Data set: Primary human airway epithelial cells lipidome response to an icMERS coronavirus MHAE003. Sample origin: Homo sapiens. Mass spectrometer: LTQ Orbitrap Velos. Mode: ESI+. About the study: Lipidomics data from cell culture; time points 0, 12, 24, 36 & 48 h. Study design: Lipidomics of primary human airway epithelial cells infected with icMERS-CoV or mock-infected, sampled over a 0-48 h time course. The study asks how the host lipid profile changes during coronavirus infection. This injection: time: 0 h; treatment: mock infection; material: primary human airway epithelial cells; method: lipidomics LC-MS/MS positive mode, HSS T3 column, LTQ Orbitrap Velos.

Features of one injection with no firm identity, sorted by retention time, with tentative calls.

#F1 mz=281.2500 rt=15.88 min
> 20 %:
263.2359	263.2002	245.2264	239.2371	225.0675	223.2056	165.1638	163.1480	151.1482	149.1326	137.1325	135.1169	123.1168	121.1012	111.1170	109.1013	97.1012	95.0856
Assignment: Not annotated.

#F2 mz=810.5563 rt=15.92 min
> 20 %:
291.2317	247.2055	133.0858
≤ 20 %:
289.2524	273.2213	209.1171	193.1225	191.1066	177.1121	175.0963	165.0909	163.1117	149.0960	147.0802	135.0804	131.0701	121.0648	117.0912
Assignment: [M+NH4]+ of C41H76O14; a weak lead is CCCCCCCCCc1ccc(OCCOCCOCCOCCOCCOCCOCCOCCOCCOCCOCCOCCOCCO)cc1 or something close to it. Likely class: Phenol ethers. (p = 0.53).
Peaks:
291.2317 C19H31O2+
289.2524 C20H33O+
273.2213 C19H29O+
247.2055 C17H27O+
209.1171 C12H17O3+
193.1225 C12H17O2+
191.1066 C12H15O2+
177.1121 C8H17O4+
175.0963 C8H15O4+
165.0909 C10H13O2+
163.1117 C11H15O+
149.0960 C10H13O+
147.0802 C10H11O+
133.0858 C6H13O3+
131.0701 C6H11O3+
121.0648 C8H9O+
Structure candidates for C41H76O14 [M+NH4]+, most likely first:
CCCCCCCCCc1ccc(OCCOCCOCCOCCOCCOCCOCCOCCOCCOCCOCCOCCOCCO)cc1 38%
CCC(C)CCC(CC)c1ccc(OCCOCCOCCOCCOCCOCCOCCOCCOCCOCCOCCOCCOCCO)cc1 6%
CCCCCCC(C)(C)c1ccc(OCCOCCOCCOCCOCCOCCOCCOCCOCCOCCOCCOCCOCCO)cc1 5%
CCCCCC(C)(CC)c1ccc(OCCOCCOCCOCCOCCOCCOCCOCCOCCOCCOCCOCCOCCO)cc1 4%
other 47%

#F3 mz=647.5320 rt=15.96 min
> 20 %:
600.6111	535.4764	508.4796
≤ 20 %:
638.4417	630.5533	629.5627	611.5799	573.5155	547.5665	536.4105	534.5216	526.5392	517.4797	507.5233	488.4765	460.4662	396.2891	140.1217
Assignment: Reads as inorganic or metal-containing ion. This scan alone may not settle the call. (p = 0.78)
